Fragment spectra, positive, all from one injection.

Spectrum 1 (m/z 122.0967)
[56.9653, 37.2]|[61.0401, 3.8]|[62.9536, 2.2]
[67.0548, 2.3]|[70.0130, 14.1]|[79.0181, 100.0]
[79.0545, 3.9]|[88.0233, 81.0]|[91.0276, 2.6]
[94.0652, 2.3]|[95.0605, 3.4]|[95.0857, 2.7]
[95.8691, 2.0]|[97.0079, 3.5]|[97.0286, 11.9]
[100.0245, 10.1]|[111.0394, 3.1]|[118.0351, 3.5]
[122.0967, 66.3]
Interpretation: The ion is C8H12N+. A better scan would help confirm this. Some main peaks are unassigned, so the spectrum may be mixed. Retention time: 11.5 min.

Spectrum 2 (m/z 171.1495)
[72.0447, 5.3] C3H6NO+ (C6H13N lost)|[72.0811, 11.1] C4H10N+ (C5H9NO lost)|[83.0857, 2.7]
[84.9598, 7.2]|[86.0966, 5.2] C5H12N+ (C4H7NO lost)|[88.9527, 7.3]
[89.0711, 7.2] C3H9N2O+ (C6H10 lost)|[89.9400, 3.7]|[100.1122, 100.0] C6H14N+ (C3H5NO lost)
[101.1156, 6.5]|[107.9505, 8.2]|[111.0806, 2.0]
[113.1074, 6.9] C6H13N2+ (C3H6O lost)|[125.9612, 10.4]|[128.1436, 3.2]
[130.9668, 24.9]|[139.0186, 2.6]|[142.1469, 21.0]
[143.1498, 2.3]|[148.0278, 2.1]|[148.9773, 42.5]
[149.9408, 4.4]|[149.9616, 4.8]|[171.1496, 11.6] precursor
Interpretation: C9H19N2O+; most likely C9H18N2O as [M+H]+. No structure assigned. Estimated probability 0.81. Retention time: 11.3 min.

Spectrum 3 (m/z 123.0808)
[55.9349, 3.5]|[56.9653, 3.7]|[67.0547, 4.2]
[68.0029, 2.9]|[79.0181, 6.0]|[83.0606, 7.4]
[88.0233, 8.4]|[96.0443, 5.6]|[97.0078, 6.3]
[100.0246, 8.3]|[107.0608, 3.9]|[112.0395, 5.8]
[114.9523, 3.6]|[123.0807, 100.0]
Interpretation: The ion is C8H11O+. A better scan would help confirm this. Retention time: 11.4 min.

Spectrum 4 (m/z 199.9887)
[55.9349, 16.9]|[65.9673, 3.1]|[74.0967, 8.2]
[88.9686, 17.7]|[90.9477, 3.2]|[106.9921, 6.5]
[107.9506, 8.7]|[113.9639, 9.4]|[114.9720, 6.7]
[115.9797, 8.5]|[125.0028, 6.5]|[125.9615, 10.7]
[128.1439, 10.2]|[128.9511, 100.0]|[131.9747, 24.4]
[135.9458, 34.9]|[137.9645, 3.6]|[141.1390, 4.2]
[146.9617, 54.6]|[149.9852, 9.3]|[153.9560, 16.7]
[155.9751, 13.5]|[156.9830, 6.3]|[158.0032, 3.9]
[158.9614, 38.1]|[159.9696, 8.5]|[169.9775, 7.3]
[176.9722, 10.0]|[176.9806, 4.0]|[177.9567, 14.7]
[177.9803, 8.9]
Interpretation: Likely inorganic or metal-containing ion. Estimated probability 0.80. Retention time: 11.6 min.

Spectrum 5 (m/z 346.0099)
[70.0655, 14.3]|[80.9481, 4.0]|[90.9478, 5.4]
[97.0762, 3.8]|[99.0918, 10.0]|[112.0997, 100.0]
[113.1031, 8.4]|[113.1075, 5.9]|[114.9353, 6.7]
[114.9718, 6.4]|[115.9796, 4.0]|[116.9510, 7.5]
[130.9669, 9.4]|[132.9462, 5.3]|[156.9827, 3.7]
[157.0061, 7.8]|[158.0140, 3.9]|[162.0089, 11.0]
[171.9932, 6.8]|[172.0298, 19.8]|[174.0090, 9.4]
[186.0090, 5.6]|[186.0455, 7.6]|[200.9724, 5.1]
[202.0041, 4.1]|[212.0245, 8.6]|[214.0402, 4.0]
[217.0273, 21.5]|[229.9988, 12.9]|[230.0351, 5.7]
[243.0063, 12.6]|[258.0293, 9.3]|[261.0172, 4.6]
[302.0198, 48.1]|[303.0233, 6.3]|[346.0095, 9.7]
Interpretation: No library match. No confident formula. Mass differences fit CO2 to 302.0198. Small ions: 113.1075 C6H13N2+, 99.0918 C5H11N2+, 70.0655 C4H8N+. Retention time: 11.6 min.

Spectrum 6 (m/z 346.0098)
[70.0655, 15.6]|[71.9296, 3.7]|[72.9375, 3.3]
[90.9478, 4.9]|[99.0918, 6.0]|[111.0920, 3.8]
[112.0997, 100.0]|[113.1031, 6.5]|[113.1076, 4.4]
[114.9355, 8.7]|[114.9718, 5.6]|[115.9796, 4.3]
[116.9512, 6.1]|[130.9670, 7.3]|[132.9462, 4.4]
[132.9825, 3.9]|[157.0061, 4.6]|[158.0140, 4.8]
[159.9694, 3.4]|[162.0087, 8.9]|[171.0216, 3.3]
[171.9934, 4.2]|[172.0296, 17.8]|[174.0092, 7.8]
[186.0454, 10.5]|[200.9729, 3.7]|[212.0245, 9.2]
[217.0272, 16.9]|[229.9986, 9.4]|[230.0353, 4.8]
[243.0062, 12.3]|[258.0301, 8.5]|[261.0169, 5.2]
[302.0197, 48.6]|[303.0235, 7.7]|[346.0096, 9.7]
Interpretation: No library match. No confident formula. Mass differences fit CO2 to 302.0197. Small ions: 99.0918 C5H11N2+, 70.0655 C4H8N+. Commonly read as 70.0655 (proline immonium), though other structures fit. Retention time: 11.3 min.

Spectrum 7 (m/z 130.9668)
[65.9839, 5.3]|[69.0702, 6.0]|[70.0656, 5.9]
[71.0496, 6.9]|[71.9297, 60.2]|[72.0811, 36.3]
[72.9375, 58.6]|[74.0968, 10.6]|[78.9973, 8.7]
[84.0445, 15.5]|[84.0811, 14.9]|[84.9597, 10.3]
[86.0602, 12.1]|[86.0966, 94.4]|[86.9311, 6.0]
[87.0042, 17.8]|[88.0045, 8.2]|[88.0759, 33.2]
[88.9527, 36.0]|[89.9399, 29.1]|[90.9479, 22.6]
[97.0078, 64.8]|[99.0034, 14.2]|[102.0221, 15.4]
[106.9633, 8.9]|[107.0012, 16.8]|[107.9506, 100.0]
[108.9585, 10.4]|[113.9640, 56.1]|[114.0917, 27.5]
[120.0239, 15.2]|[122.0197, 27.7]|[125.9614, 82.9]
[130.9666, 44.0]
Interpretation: Likely iron adduct ion: FeC2H5NO2+. Estimated probability 0.97. Retention time: 11.7 min.

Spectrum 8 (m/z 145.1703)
[58.0657, 4.1] C3H8N+ (C5H13N lost)|[62.9295, 4.3]|[72.0812, 7.3] C4H10N+ (C4H11N lost)
[84.9599, 23.0]|[85.0284, 2.4]|[85.9633, 6.2]
[86.9559, 5.0]|[98.0965, 4.3]|[99.0442, 3.7]
[100.0245, 7.3]|[100.0757, 5.1]|[100.1122, 100.0] C6H14N+ (C2H7N lost)
[101.1156, 7.5]|[102.0916, 3.7]|[102.9704, 7.3]
[103.9557, 4.4]|[105.9542, 2.2]|[115.1188, 3.9]
[118.0350, 4.2]|[118.0655, 4.4]|[118.9675, 6.4]
[119.9757, 2.3]|[120.9811, 3.4]|[121.9663, 22.6]
[122.0195, 16.1]|[123.9647, 10.9]|[125.9865, 2.3]
[128.0195, 17.8]|[128.0712, 3.6]|[128.1437, 3.4]
[135.0079, 3.4]|[136.0460, 3.8]|[145.1702, 6.9] precursor
Interpretation: C8H21N2+; most likely C8H20N2 as [M+H]+. No structure assigned. Estimated probability 0.73. Retention time: 11.3 min.

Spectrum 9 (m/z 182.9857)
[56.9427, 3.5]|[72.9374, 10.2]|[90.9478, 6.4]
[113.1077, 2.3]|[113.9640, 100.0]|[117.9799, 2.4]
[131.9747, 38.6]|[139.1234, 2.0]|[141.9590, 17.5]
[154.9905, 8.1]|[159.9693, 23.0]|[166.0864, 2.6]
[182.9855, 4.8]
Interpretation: Likely inorganic or metal-containing ion. Estimated probability 0.80. Retention time: 11.3 min.

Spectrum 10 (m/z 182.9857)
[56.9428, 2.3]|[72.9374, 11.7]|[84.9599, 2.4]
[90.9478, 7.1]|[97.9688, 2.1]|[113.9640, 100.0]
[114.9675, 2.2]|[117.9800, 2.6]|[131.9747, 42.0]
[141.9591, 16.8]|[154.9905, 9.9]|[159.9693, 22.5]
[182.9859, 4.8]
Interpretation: Likely inorganic or metal-containing ion. Estimated probability 0.80. Retention time: 11.7 min.

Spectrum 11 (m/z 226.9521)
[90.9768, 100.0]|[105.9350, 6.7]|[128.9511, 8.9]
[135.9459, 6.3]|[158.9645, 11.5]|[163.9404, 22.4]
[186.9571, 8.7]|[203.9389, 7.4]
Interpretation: Likely inorganic or metal-containing ion. Estimated probability 0.80. Retention time: 11.2 min.

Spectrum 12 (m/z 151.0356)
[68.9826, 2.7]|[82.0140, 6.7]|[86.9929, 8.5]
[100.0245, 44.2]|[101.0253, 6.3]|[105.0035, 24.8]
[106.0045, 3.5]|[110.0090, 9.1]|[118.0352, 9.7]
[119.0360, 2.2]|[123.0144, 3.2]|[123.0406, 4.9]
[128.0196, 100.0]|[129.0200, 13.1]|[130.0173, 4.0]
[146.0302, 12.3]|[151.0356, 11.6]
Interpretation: Likely magnesium adduct ion: MgC5H7N2O2+. Estimated probability 0.79. Retention time: 11.4 min.

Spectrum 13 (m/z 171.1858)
[72.0448, 4.1]|[72.0811, 9.3] C4H10N+ (C6H13N lost)|[84.9599, 6.1]
[86.0966, 6.5] C5H12N+ (C5H11N lost)|[88.9527, 6.7]|[89.0711, 7.3]
[89.9401, 4.6]|[100.1122, 100.0] C6H14N+ (C4H9N lost)|[101.1156, 6.9]
[107.9506, 8.2]|[111.0809, 2.4]|[113.1075, 6.1] C6H13N2+ (C4H10 lost)
[125.9613, 7.6]|[128.1440, 3.3]|[130.9668, 22.6]
[139.0188, 2.2]|[142.1469, 24.7]|[143.1505, 2.1]
[148.0277, 2.4]|[148.9773, 35.3]|[149.9409, 3.1]
[149.9620, 3.3]|[150.0147, 2.5]|[171.1857, 8.9] precursor
Interpretation: C10H23N2+; most likely C10H22N2 as [M+H]+. No structure assigned. Estimated probability 0.87. Retention time: 11.8 min.

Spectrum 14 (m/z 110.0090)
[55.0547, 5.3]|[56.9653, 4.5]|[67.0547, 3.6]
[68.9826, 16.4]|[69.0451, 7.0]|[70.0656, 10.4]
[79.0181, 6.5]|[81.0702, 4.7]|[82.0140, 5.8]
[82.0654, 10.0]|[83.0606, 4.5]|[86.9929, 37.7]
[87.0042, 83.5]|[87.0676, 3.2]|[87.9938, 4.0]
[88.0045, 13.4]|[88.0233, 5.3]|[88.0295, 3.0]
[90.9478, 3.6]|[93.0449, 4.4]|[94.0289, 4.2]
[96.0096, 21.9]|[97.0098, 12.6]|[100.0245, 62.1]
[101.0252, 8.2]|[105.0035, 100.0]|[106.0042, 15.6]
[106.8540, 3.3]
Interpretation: Likely magnesium adduct ion: MgC3H4NO2+. Estimated probability 0.88. Retention time: 11.2 min.

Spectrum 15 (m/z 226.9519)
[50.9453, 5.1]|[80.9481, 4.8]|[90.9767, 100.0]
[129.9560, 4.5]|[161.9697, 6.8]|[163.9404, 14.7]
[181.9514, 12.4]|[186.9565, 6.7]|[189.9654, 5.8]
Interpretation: Likely inorganic or metal-containing ion. Estimated probability 0.80. Retention time: 11.6 min.

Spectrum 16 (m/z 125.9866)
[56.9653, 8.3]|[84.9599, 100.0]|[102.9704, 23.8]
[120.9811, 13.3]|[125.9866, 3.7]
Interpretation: Likely calcium adduct ion: CaC3H4NO2+. Estimated probability 0.65. Retention time: 11.3 min.

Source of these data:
Source: Rattus norvegicus
Instrument: Q Exactive
Sex: male
Study: Nicotine Feeding Response Metabolomics
